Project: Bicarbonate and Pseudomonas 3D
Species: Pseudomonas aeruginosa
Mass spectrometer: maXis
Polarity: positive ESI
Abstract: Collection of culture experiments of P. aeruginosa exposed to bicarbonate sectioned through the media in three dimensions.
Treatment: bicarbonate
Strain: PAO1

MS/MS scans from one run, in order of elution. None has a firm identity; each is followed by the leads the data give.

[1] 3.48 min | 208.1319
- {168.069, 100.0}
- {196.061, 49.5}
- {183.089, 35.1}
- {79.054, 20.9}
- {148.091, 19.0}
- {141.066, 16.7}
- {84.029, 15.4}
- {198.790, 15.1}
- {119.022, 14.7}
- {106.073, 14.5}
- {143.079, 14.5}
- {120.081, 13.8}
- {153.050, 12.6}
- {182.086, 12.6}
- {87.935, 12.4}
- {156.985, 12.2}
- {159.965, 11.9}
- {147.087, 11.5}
Best ion formula, uncertain: C12H18NO2+. A better scan would help confirm this. Some main peaks are unassigned, so the spectrum may be mixed.

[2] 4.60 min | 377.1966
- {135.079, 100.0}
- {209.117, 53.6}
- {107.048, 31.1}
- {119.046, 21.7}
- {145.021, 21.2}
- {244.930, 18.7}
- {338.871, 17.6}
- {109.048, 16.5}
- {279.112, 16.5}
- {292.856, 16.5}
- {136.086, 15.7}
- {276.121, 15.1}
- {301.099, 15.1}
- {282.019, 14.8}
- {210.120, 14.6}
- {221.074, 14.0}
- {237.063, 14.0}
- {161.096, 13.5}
[M+H]+ of C21H28O6, probably Bisphenol A bis(2,3-dihydroxypropyl) ether, CC(C)(c1ccc(OCC(O)CO)cc1)c1ccc(OCC(O)CO)cc1. Some main peaks are unassigned, so the spectrum may be mixed.

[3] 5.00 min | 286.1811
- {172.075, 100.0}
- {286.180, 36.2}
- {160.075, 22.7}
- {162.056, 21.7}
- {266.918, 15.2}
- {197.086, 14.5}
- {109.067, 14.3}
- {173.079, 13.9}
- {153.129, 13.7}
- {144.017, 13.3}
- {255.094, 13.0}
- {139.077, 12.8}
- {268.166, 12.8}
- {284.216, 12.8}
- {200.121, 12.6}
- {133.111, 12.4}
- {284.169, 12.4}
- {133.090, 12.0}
Composition C18H24NO2+; not identified further. A better scan would help confirm this. Some main peaks are unassigned, so the spectrum may be mixed.

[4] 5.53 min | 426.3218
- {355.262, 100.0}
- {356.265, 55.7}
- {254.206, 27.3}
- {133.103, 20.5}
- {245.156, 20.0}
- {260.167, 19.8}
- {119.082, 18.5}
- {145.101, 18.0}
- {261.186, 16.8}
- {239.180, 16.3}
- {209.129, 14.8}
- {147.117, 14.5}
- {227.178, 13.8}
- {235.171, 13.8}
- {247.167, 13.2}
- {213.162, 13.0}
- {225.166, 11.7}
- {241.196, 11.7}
Likely cholic acid, CC(CCC(=O)O)C1CCC2C3C(O)CC4CC(O)CCC4(C)C3CC(O)C12C or a close isomer (C24H40O5, [M+NH4]+).

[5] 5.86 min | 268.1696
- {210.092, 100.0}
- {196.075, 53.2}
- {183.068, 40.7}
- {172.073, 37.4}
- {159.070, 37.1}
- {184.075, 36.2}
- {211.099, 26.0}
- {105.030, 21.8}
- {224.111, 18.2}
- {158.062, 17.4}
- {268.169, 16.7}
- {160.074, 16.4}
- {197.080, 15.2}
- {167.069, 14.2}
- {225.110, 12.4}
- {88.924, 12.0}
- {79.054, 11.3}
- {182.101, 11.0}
Low-mass fragments fit 79.054 C6H7+. Candidate ion formulas, none certain: C18H22NO+ (44% of fragment height). The first would be C18H21NO as [M+H]+.

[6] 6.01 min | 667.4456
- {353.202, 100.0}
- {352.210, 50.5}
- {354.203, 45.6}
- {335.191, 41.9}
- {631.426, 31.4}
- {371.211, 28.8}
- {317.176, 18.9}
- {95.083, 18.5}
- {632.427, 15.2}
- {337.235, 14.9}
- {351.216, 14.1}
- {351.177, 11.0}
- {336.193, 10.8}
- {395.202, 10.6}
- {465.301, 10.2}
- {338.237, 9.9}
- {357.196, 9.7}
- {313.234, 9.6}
Neutral losses: 2 H2O to 631.426.

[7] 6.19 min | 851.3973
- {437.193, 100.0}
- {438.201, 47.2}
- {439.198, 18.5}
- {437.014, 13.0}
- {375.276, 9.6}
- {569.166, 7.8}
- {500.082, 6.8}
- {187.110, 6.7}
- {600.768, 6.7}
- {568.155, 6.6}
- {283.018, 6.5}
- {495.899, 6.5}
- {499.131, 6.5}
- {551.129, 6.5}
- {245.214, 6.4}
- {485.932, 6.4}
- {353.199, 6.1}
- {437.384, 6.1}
Best ion formula, uncertain: C48H60NaO12+. A better scan would help confirm this. (p = 0.77)

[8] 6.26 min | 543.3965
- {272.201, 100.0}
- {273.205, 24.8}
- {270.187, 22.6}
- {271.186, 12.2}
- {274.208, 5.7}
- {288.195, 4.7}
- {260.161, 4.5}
Best ion formula, uncertain: C36H51N2O2+. A better scan would help confirm this. (p = 0.76)

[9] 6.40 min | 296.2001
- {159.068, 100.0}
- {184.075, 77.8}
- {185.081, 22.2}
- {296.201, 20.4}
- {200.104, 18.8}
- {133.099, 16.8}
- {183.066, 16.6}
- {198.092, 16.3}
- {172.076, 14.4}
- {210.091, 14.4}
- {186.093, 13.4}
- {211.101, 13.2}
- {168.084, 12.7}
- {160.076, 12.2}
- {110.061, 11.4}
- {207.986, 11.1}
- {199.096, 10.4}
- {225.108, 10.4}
Low-mass fragments fit 110.061 C6H8NO+. Candidate ion formulas, none certain: C20H26NO+ (44% of fragment height). The first would be C20H25NO as [M+H]+.

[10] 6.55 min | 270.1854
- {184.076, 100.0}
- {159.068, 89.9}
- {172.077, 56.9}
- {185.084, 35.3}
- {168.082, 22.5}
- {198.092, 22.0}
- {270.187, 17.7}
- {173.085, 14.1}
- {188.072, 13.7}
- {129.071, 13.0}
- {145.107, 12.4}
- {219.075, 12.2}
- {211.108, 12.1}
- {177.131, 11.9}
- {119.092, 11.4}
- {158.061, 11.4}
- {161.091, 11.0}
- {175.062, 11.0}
Unknown.

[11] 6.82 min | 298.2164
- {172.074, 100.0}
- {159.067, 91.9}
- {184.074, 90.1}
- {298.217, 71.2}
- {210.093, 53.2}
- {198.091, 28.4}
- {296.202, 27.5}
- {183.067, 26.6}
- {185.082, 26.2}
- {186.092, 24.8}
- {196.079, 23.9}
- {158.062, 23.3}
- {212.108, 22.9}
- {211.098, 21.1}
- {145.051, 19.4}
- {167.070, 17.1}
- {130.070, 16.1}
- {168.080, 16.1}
Candidate ion formulas, none certain: C20H28NO+ (70% of fragment height). The first would be C20H27NO as [M+H]+.

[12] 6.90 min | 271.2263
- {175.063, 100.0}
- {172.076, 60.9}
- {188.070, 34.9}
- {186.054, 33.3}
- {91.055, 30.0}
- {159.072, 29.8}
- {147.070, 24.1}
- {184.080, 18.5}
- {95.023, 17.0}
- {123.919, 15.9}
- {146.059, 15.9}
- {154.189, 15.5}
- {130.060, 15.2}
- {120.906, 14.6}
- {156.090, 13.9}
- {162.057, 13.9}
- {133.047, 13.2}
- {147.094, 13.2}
Unknown.

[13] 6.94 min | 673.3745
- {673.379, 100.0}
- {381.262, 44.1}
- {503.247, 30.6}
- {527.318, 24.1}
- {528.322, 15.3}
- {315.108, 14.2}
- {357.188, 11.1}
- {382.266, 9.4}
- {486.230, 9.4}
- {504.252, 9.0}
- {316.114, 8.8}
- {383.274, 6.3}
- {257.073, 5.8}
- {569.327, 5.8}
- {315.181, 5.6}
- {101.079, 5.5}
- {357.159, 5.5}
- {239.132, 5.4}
Neutral losses: C6H10O4 to 527.318. Best ion formula, uncertain: C32H58NaO13+. (p = 0.57).
Candidates for C32H58O13 [M+Na]+, with the chance of each: 0.38 Rha-Rha-C10-C10, CCCCCCCC(CC(=O)O)OC(=O)CC(CCCCCCC)OC1OC(C)C(O)C(O)C1OC1OC(C)C(O)C(O)C1O; 0.62 something else

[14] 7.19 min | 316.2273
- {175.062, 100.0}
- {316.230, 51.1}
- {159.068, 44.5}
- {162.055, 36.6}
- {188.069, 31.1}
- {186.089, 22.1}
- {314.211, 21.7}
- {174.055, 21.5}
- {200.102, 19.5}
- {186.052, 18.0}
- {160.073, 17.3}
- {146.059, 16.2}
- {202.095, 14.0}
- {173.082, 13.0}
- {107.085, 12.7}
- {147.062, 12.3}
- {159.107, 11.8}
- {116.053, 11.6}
Low-mass fragments fit 107.085 C8H11+. Candidate ion formulas, none certain: C20H30NO2+ (58% of fragment height). The first would be C20H29NO2 as [M+H]+.

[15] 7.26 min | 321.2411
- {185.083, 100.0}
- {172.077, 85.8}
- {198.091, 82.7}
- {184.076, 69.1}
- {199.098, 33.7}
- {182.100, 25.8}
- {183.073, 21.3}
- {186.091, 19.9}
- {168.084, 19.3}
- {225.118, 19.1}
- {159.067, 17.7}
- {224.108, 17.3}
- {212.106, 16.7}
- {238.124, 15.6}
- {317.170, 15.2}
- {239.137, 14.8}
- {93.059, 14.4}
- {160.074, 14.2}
No annotation.

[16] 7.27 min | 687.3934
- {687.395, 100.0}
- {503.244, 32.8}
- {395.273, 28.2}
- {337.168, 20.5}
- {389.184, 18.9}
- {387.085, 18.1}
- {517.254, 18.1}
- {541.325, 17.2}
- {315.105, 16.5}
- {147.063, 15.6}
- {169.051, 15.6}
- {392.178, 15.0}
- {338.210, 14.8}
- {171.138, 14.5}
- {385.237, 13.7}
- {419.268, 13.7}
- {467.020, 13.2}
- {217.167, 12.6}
Best ion formula, uncertain: C33H60NaO13+. A better scan would help confirm this.

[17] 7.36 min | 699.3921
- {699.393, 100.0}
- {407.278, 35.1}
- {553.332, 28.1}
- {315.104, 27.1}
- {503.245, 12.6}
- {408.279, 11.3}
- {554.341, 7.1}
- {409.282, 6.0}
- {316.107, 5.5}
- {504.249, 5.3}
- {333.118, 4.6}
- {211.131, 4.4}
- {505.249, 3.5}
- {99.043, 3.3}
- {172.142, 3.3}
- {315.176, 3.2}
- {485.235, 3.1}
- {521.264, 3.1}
Neutral losses: C6H10O4 to 553.332. Ion C34H60NaO13+, likely [M+Na]+ of C34H60O13; structure open. Likely class: Fatty Acyls. (p = 0.93).
Candidates for C34H60O13 [M+Na]+, with the chance of each: 0.12 CCCCCCCC=CC(CC(=O)O)OC(=O)CC(CCCCCCC)OC1OC(C)C(O)C(O)C1OC1OC(C)C(O)C(O)C1O (in silico); 0.88 something else

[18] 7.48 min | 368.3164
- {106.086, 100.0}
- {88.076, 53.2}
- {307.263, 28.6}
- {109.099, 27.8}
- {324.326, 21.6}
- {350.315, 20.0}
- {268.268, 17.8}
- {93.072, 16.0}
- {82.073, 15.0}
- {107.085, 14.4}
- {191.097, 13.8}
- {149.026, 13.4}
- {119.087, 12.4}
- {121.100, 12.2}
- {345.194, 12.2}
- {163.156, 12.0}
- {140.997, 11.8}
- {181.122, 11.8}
Neutral losses: CO2 to 324.326. A weak lead: FA 18:2 amide of diethanolamine, C22H41NO3, [M+H]+. (p = 0.57)

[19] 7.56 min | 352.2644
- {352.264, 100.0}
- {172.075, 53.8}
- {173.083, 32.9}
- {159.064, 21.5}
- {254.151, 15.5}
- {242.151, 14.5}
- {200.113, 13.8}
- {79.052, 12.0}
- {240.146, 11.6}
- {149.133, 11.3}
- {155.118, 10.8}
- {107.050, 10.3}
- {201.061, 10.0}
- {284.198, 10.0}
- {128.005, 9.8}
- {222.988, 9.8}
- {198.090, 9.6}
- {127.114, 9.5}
Ion C24H34NO+, likely [M+H]+ of C24H33NO; structure open.

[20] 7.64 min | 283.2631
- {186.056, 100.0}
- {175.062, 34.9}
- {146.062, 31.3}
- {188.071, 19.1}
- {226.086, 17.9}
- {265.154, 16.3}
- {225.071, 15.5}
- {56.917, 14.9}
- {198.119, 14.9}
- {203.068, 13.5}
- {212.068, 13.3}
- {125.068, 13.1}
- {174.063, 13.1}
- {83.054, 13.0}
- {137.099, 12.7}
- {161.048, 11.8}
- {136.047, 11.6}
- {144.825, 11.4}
Best ion formula, uncertain: C18H35O2+. Some main peaks are unassigned, so the spectrum may be mixed.

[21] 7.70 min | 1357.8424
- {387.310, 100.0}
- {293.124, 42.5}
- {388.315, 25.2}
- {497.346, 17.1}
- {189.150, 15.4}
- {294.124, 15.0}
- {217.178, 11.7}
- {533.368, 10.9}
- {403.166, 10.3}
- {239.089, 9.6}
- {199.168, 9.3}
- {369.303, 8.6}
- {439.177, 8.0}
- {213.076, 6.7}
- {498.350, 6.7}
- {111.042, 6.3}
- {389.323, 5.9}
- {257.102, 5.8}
Best ion formula, uncertain: C68H125O26+. (p = 0.75).
Candidates for C34H62O13 [2M+H]+, with the chance of each: 0.10 CCCCCCCCCC(CC(=O)OC(CCCCCCC)CC(=O)O)OC1OC(C)C(O)C(O)C1OC1OC(C)C(O)C(O)C1O; 0.07 CCCCCCCCCC(CC(=O)O)OC(=O)CC(CCCCCCC)OC1OC(C)C(O)C(O)C1OC1OC(C)C(O)C(O)C1O; 0.83 something else

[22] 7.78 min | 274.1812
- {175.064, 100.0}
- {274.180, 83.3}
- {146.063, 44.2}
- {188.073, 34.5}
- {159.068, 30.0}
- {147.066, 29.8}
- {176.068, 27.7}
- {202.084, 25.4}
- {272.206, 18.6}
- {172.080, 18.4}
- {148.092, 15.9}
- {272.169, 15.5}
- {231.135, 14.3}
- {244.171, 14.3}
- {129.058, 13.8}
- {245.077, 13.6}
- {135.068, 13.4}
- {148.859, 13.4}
Neutral losses: CH2O to 244.171. Ion C17H24NO2+, likely [M+H]+ of C17H23NO2; structure open. Some main peaks are unassigned, so the spectrum may be mixed.

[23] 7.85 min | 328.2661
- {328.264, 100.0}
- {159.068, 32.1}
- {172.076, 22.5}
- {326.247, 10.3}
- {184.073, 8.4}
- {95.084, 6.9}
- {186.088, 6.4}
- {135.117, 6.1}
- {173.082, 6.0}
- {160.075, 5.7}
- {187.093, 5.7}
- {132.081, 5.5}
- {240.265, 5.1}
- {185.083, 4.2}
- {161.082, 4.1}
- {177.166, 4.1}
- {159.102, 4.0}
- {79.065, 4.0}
Best ion formula, uncertain: C22H34NO+. A better scan would help confirm this.

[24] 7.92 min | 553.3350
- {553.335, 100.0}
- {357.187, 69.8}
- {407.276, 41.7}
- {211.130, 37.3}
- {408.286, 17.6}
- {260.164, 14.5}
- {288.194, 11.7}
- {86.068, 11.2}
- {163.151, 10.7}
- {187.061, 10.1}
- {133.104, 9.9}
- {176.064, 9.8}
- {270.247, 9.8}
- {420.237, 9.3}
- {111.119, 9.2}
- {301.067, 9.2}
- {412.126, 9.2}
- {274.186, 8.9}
Neutral losses: C6H10O4 to 407.276. Ion C28H50NaO9+, likely [M+Na]+ of C28H50O9; structure open. Likely class: Fatty Acyls. A better scan would help confirm this. (p = 0.92).
Candidates for C28H50O9 [M+Na]+, with the chance of each: 0.11 CCCCCCC=CCC(CC(=O)OC(CCCCCCC)CC(=O)O)OC1OC(C)C(O)C(O)C1O; 0.10 CCCCCCCC=CC(CC(=O)O)OC(=O)CC(CCCCCCC)OC1OC(C)C(O)C(O)C1O (in silico); 0.79 something else

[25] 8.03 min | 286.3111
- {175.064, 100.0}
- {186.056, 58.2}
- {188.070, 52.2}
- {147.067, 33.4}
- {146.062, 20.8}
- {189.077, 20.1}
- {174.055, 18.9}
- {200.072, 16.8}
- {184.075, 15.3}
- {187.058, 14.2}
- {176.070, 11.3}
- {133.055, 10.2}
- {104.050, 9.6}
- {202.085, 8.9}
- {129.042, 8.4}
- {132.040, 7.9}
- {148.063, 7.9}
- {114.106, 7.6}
Best ion formula, uncertain: C18H40NO+. Some main peaks are unassigned, so the spectrum may be mixed.
